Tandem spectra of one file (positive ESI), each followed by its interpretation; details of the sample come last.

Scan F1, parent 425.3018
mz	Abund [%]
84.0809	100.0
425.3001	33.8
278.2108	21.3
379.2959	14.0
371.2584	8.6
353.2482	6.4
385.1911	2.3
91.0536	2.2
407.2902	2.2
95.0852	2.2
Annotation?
Mass differences fit CH2O2 to 379.2959. Tentative formulas, best first: C23H41N2O5+, score 0.60. Top candidate: [M+H]+ of C23H40N2O5. Assuming C23H41N2O5+: assigned ions: 379.2959 C22H39N2O3+, 278.2108 C17H28NO2+, 84.0809 C5H10N+. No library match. Retention time: 260 s.

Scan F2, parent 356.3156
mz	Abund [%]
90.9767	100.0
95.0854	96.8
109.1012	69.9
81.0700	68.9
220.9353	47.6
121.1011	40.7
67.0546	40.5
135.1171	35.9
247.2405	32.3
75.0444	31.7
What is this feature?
Likely formula C21H38O3 ([M+NH4]+, ion C21H42NO3+). Retention time: 392 s.
Assigned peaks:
  m/z 67.0546 C5H7+
  m/z 75.0444 C3H7O2+
  m/z 81.0700 C6H9+
  m/z 95.0854 C7H11+
  m/z 109.1012 C8H13+
  m/z 121.1011 C9H13+
  m/z 135.1171 C10H15+

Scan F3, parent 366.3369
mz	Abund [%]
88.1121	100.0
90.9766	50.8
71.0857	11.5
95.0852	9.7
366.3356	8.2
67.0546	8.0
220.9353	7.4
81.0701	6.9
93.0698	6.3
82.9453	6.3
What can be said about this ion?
Likely formula C23H43NO2 ([M+H]+, ion C23H44NO2+). Retention time: 410 s.
Assigned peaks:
  m/z 67.0546 C5H7+
  m/z 71.0857 C5H11+
  m/z 81.0701 C6H9+
  m/z 88.1121 C5H14N+
  m/z 93.0698 C7H9+
  m/z 95.0852 C7H11+
  m/z 366.3356 C23H44NO2+ precursor
Possible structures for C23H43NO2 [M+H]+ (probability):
  N-pentyl-11-[(2S,3R)-3-pentyloxiran-2-yl]undec-9-enamide, CCCCCNC(=O)CCCCCCCC=CCC1OC1CCCCC: 0.48
  something else: 0.52

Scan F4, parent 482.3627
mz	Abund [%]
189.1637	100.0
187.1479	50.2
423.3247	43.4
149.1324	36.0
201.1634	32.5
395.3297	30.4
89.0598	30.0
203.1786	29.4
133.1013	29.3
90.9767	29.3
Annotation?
Ion formula probably C31H48NO3+. Another ion of the same compound would help confirm this. Retention time: 454 s.
Assigned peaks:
  m/z 133.1013 C10H13+
  m/z 149.1324 C11H17+
  m/z 187.1479 C14H19+
  m/z 189.1637 C14H21+
  m/z 201.1634 C15H21+
  m/z 203.1786 C15H23+
  m/z 395.3297 C28H43O+
  m/z 423.3247 C29H43O2+

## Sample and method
Organism or sample type: Mus musculus
Mass spectrometer: Q Exactive
Preparation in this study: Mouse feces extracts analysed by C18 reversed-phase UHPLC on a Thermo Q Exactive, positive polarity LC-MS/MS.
Sample metadata: material: feces; genotype: wild type; medium: normal chow diet
Title: SEED - Fpr1
